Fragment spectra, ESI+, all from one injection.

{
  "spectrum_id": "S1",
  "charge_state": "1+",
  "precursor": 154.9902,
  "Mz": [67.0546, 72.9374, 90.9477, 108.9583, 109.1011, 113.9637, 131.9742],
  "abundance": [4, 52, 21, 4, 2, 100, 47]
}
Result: Likely inorganic or metal-containing ion. (p = 0.80). Observed at 157 s.

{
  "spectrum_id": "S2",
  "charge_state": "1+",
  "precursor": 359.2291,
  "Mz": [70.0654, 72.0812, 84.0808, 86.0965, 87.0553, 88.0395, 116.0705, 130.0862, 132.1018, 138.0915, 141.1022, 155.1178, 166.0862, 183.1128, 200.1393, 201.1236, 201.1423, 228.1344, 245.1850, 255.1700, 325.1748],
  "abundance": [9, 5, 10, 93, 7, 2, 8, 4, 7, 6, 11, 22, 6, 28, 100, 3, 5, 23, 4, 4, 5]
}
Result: Tentatively Asn-Leu-Ile, CCC(C)C(NC(=O)C(CC(C)C)NC(=O)C(N)CC(N)=O)C(=O)O or a related isomer (C16H30N4O5, [M+H]+). Class: Polypeptides. (p = 0.52). Observed at 157 s.
Peak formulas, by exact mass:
- 70.0654: C4H8N+
- 72.0812: C4H10N+
- 84.0808: C5H10N+
- 86.0965: C5H12N+
- 87.0553: C3H7N2O+
- 116.0705: C5H10NO2+
- 130.0862: C6H12NO2+
- 132.1018: C6H14NO2+
- 138.0915: C8H12NO+
- 141.1022: C7H13N2O+
- 155.1178: C8H15N2O+
- 166.0862: C9H12NO2+
- 183.1128: C9H15N2O2+
- 200.1393: C9H18N3O2+
- 228.1344: C10H18N3O3+
- 245.1850: C12H25N2O3+

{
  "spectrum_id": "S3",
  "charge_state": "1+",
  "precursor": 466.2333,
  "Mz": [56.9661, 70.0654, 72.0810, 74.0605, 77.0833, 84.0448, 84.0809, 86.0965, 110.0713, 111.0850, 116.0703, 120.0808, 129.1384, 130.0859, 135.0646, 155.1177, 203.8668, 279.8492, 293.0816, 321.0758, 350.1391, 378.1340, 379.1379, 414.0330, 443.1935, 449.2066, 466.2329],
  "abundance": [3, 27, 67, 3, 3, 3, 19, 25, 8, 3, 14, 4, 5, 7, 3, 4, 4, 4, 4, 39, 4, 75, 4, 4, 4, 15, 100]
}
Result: Neutral losses: NH3 to 449.2066. Formula candidates: C26H32N3O5+ (score 0.84, explains 86%); C21H37N3NaO5S+ (score 0.08, explains 86%). Assuming C26H32N3O5+: fragments: 449.2066 C26H29N2O5+, 378.1340 C22H20NO5+, 350.1391 C21H20NO4+, 321.0758 C19H13O5+, 293.0816 C18H13O4+, 155.1177 C8H15N2O+, 135.0646 C5H11O4+, 130.0859 C6H12NO2+, 129.1384 C7H17N2+, 120.0808 C8H10N+, 116.0703 C5H10NO2+, 110.0713 C5H8N3+, 86.0965 C5H12N+, 84.0809 C5H10N+, 84.0448 C4H6NO+, 72.0810 C4H10N+, 70.0654 C4H8N+. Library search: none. Observed at 157 s.

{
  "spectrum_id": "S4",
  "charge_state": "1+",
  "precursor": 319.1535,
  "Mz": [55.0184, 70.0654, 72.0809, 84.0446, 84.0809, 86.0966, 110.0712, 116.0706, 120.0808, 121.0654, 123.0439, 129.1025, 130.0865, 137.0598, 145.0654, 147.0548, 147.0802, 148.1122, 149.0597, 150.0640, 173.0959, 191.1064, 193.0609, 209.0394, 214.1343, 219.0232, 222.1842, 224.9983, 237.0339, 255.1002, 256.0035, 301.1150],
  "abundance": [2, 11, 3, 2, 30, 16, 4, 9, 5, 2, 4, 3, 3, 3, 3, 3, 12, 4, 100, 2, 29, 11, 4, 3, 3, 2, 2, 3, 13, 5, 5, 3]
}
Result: Neutral losses: C6H10O4 to 173.0959. Low-mass fragments fit 116.0706 C5H10NO2+, 86.0966 C5H12N+, 84.0809 C5H10N+, 70.0654 C4H8N+. No formula scored well. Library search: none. Observed at 158 s.

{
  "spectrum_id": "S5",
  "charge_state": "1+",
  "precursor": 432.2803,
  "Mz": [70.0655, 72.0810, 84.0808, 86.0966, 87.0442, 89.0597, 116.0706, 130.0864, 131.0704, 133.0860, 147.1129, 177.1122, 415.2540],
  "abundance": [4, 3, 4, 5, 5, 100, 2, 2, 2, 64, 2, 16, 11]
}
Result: [M+NH4]+ of C18H38O10, probably Nonaethylene glycol, OCCOCCOCCOCCOCCOCCOCCOCCOCCO. Class: Organooxygen compounds. (p = 0.87). Observed at 158 s.
Peak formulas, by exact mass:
- 87.0442: C4H7O2+
- 89.0597: C4H9O2+
- 133.0860: C6H13O3+
- 177.1122: C8H17O4+
- 415.2540: C18H39O10+ (loss of NH3)
Possible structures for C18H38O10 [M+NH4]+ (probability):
- Nonaethylene glycol, OCCOCCOCCOCCOCCOCCOCCOCCOCCO, p=0.87
- other, p=0.13

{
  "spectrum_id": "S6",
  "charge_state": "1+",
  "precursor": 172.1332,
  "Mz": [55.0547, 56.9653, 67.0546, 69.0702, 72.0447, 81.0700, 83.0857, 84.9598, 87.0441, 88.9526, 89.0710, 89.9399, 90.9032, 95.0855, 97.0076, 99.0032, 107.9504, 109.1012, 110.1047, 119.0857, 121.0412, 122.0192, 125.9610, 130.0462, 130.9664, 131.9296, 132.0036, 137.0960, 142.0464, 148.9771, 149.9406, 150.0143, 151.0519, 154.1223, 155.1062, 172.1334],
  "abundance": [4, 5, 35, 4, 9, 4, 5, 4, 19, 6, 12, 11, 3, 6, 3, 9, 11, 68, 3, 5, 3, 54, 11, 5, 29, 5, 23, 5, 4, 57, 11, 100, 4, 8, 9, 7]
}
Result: Ion C9H18NO2+, likely [M+NH4]+ of C9H14O2; structure open. Some main peaks are unassigned, so the spectrum may be mixed. Observed at 158 s.

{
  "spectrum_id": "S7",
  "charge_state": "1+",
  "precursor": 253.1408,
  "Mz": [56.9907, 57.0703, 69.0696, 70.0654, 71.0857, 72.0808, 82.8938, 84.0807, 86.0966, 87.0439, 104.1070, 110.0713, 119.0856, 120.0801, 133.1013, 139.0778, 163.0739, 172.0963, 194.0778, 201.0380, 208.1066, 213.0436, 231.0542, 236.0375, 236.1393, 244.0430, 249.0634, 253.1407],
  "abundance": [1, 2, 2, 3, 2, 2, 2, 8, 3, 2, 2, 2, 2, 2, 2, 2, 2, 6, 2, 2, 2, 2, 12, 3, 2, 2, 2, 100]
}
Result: Low-mass fragments fit 120.0801 C8H10N+, 104.1070 C5H14NO+, 87.0439 C4H7O2+, 86.0966 C5H12N+, 84.0807 C5H10N+, 72.0808 C4H10N+, 71.0857 C5H11+, 70.0654 C4H8N+, 69.0696 C5H9+, 57.0703 C4H9+. No formula scored well. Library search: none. Observed at 162 s.

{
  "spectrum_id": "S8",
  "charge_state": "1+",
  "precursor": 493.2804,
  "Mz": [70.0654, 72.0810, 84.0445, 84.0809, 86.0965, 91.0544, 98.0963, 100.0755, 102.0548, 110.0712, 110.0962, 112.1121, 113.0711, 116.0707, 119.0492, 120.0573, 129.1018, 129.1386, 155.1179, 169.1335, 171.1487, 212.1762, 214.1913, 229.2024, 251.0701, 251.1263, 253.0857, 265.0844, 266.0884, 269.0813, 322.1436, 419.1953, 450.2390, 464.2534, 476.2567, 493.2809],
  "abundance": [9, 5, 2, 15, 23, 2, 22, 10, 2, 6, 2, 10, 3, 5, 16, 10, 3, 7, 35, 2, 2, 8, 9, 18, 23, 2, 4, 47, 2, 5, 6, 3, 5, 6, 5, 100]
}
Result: Tentatively O=C1C2c3cc(ccc3OC2c2ccc(O)cc2)C2CC(O)=NCCCN1CCCCNCCCN2 or a related isomer (C28H36N4O4, [M+H]+). (p = 0.51). Observed at 162 s.
Peak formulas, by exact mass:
- 70.0654: C4H8N+
- 72.0810: C4H10N+
- 84.0445: C4H6NO+
- 84.0809: C5H10N+
- 86.0965: C5H12N+
- 91.0544: C7H7+
- 98.0963: C6H12N+
- 100.0755: C5H10NO+
- 102.0548: C4H8NO2+
- 110.0712: C5H8N3+
- 110.0962: C7H12N+
- 112.1121: C7H14N+
- 113.0711: C5H9N2O+
- 116.0707: C5H10NO2+
- 119.0492: C8H7O+
- 120.0573: C8H8O+•
- 129.1018: C6H13N2O+
- 129.1386: C7H17N2+
- 155.1179: C8H15N2O+
- 169.1335: C9H17N2O+
- 171.1487: C9H19N2O+
- 212.1762: C11H22N3O+
- 214.1913: C11H24N3O+
- 229.2024: C11H25N4O+
- 251.0701: C16H11O3+
- 253.0857: C16H13O3+
- 265.0844: C15H11N3O2+•
- 322.1436: C20H20NO3+
- 419.1953: C25H27N2O4+ (loss of C3H10N2)
- 450.2390: C26H32N3O4+ (loss of C2H5N)
- 464.2534: C27H34N3O4+ (loss of CH3N)
- 476.2567: C28H34N3O4+ (loss of NH3)
- 493.2809: C28H37N4O4+ (precursor)
Possible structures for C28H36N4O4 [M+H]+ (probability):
- O=C1C2c3cc(ccc3OC2c2ccc(O)cc2)C2CC(O)=NCCCN1CCCCNCCCN2, p=0.35
- O=C1CC2NCCCNCCCCN(CCCN1)C(=O)C=Cc1ccc(O)c(c1)Oc1ccc2cc1, p=0.12
- O=C1CC2NCCCNCCCCN(CCCN1)C(=O)C1c3c(cccc32)OC1c1ccc(O)cc1, p=0.11
- O=C1CC2NCCCCNCCCN(CCCN1)C(=O)C1c3cc2ccc3OC1c1ccc(O)cc1, p=0.06
- other, p=0.36

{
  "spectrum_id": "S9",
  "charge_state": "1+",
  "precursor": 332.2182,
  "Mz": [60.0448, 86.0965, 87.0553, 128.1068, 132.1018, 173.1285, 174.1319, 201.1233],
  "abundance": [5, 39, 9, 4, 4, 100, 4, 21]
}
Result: Tentatively Ser-Ile-Leu, CCC(C)C(NC(=O)C(N)CO)C(=O)NC(CC(C)C)C(=O)O or a related isomer (C15H29N3O5, [M+H]+). Class: Carboxylic acids and derivatives. (p = 0.51). Observed at 163 s.
Peak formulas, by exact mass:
- 60.0448: C2H6NO+
- 86.0965: C5H12N+
- 87.0553: C3H7N2O+
- 132.1018: C6H14NO2+
- 173.1285: C8H17N2O2+
- 201.1233: C9H17N2O3+
Possible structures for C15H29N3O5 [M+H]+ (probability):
- Ser-Ile-Ile, CCC(C)C(NC(=O)C(NC(=O)C(N)CO)C(C)CC)C(=O)O, p=0.16
- Ser-Ile-Leu, CCC(C)C(NC(=O)C(N)CO)C(=O)NC(CC(C)C)C(=O)O, p=0.10
- Ser-Leu-Leu, CC(C)CC(NC(=O)C(CC(C)C)NC(=O)C(N)CO)C(=O)O, p=0.04
- Ser-Leu-Ile, CCC(C)C(NC(=O)C(CC(C)C)NC(=O)C(N)CO)C(=O)O, p=0.04
- other, p=0.66

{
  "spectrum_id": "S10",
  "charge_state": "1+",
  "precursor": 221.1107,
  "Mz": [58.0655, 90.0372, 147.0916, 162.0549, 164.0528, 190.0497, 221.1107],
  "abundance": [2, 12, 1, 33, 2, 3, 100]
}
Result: Composition C12H17N2S+; not identified further. Observed at 163 s.

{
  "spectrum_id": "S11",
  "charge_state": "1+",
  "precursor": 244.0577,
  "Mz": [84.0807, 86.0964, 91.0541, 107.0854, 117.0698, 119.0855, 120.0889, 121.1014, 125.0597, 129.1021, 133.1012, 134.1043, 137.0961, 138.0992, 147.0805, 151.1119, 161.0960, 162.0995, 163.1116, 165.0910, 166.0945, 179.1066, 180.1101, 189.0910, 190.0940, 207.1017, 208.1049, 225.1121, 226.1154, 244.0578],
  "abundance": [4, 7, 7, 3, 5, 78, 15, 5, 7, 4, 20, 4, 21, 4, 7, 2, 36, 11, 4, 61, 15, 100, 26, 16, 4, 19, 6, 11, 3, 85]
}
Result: Composition C11H11NNaO4+; not identified further. This ion alone may not settle the call. Some main peaks are unassigned, so the spectrum may be mixed. Observed at 164 s.

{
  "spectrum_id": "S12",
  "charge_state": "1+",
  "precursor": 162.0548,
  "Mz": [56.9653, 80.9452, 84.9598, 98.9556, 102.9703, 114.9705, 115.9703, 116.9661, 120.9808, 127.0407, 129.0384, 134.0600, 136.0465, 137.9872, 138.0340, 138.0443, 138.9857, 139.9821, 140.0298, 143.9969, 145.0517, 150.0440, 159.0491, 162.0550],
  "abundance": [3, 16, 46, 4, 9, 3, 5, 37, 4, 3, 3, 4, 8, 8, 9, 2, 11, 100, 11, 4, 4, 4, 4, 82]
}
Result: Likely magnesium adduct ion: MgC3H12N3OS+. (p = 0.56). Observed at 164 s.

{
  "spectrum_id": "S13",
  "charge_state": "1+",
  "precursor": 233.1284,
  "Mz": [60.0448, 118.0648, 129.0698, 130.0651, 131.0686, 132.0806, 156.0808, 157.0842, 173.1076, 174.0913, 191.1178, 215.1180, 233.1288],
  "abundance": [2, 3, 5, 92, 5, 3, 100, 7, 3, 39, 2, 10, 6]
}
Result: Tentatively N-acetyl-l-tryptophanol, CC(=O)NC(CO)Cc1c[nH]c2ccccc12 (C13H16N2O2, [M+H]+). Class: Indoles and derivatives. (p = 0.62). Observed at 165 s.
Peak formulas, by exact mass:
- 129.0698: C10H9+
- 130.0651: C9H8N+
- 156.0808: C11H10N+ (loss of C2H7NO2)
- 174.0913: C11H12NO+ (loss of C2H5NO)
- 215.1180: C13H15N2O+ (loss of H2O)
- 233.1288: C13H17N2O2+ (precursor)
Possible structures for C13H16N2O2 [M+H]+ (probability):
- N-acetyl-l-tryptophanol, CC(=O)NC(CO)Cc1c[nH]c2ccccc12, p=0.62
- other, p=0.38

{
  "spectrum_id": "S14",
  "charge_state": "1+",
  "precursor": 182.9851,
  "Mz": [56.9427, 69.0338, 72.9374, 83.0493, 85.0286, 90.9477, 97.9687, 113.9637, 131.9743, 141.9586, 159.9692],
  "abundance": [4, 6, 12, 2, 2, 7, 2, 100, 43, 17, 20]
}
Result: Likely inorganic or metal-containing ion. (p = 0.80). Observed at 165 s.

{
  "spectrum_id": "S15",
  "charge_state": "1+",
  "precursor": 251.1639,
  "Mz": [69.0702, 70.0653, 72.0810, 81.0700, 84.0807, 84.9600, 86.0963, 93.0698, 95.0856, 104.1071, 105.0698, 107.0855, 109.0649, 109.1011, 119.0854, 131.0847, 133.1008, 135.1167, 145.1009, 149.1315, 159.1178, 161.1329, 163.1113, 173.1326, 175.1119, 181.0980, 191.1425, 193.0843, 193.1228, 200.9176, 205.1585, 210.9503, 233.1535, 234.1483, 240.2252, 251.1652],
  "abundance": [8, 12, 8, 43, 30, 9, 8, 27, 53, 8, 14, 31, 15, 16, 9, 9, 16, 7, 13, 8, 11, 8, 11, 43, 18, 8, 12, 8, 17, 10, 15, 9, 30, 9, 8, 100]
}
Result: Neutral losses: H2O to 233.1535, CH2O2 to 205.1585, C2H4O2 to 191.1425. Low-mass fragments fit 173.1326 C13H17+, 161.1329 C12H17+, 145.1009 C11H13+, 135.1167 C10H15+, 133.1008 C10H13+, 131.0847 C10H11+, 119.0854 C9H11+, 109.1011 C8H13+, 109.0649 C7H9O+, 107.0855 C8H11+, 105.0698 C8H9+, 104.1071 C5H14NO+, 95.0856 C7H11+, 93.0698 C7H9+, 86.0963 C5H12N+, 84.0807 C5H10N+, 81.0700 C6H9+, 72.0810 C4H10N+, 70.0653 C4H8N+, 69.0702 C5H9+. No formula scored well. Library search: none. Observed at 165 s.

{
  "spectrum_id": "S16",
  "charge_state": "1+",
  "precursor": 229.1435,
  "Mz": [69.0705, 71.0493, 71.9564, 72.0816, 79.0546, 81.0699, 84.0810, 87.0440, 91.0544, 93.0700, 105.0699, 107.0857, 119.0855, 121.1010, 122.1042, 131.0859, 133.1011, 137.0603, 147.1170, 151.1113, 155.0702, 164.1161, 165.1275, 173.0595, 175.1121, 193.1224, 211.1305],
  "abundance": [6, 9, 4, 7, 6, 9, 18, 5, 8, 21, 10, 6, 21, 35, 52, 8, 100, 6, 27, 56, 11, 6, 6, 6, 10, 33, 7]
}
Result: Neutral losses: 2 H2O to 193.1224. Low-mass fragments fit 165.1275 C11H17O+, 121.1010 C9H13+, 107.0857 C8H11+, 93.0700 C7H9+, 87.0440 C4H7O2+, 84.0810 C5H10N+, 81.0699 C6H9+, 79.0546 C6H7+, 72.0816 C4H10N+, 71.0493 C4H7O+, 69.0705 C5H9+. No formula scored well. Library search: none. Observed at 166 s.

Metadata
Organism or sample type: Mus musculus
Mass spectrometer: Q Exactive
Preparation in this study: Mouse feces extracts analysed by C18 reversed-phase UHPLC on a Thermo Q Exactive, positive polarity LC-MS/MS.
Sample: genotype: wild type; medium: normal chow diet; material: feces
Project: SEED - Fpr1
